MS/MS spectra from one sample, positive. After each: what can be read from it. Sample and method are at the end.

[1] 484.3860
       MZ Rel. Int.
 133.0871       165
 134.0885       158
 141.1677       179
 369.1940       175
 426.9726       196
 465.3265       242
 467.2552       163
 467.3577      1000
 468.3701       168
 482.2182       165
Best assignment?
Neutral losses: NH3 to 467.3577. Tentative formulas, best first: C23H55N3O5P+ 0.23. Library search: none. RT = 5.7 min

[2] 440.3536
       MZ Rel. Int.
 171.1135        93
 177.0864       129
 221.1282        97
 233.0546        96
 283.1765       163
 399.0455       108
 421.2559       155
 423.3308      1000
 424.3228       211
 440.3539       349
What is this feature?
Neutral losses: NH3 to 423.3308. No formula scored well. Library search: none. RT = 5.7 min

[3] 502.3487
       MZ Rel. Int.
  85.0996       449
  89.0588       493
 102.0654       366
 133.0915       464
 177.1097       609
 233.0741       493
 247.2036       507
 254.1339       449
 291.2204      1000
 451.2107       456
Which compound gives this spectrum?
By mass alone: 89.0588 C4H9O2+, 85.0996 C6H13+. Commonly read as 89.0588 (polyethylene glycol unit), though other structures fit. No formula scored well. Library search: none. RT = 6.4 min

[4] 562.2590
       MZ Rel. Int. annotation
 133.0850       347 C6H13O3+
 163.0765      1000 C10H11O2+
 177.0942       113
 193.0845       117 C11H13O3+
 267.1558       137
 305.2544       109
 307.1168       239 C16H19O6+
 319.2279       131 C20H31O3+
 365.1574       216 C19H25O7+ (loss of C10H15NO3)
 560.3917       208
Annotation?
Best ion formula, uncertain: C29H40NO10+. Another ion of the same compound would help confirm this. RT = 6.4 min

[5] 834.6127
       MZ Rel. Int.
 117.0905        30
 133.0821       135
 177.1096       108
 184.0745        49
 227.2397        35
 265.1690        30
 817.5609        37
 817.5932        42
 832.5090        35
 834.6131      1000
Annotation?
Neutral losses: NH3 to 817.5932. No formula scored well. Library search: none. RT = 6.5 min

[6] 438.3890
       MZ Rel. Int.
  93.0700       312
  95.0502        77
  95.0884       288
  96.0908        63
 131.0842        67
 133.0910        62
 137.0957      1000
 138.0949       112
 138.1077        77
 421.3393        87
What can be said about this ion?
Tentative formulas, best first: C27H52NO3+ 0.17. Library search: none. RT = 9.1 min

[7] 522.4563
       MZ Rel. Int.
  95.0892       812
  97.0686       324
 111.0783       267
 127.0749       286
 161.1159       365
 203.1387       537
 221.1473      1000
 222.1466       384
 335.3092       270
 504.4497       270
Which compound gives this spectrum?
Neutral losses: H2O to 504.4497. No formula scored well. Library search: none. RT = 9.2 min

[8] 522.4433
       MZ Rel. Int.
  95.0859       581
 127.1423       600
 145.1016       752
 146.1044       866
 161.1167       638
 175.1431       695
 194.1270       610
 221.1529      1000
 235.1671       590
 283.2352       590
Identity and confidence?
By mass alone: 145.1016 C11H13+, 95.0859 C7H11+. No formula scored well. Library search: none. RT = 9.2 min

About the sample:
Organism: Homo sapiens
Instrument: maXis
Study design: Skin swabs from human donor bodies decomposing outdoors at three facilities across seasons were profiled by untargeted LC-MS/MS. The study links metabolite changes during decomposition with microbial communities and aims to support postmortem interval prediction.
Sample: material: skin swab; method: reverse phase C18, positive ESI, maXis II; treatment: decomposition of donor body outdoors; extract: 80% methanol; clinical group: deceased
Data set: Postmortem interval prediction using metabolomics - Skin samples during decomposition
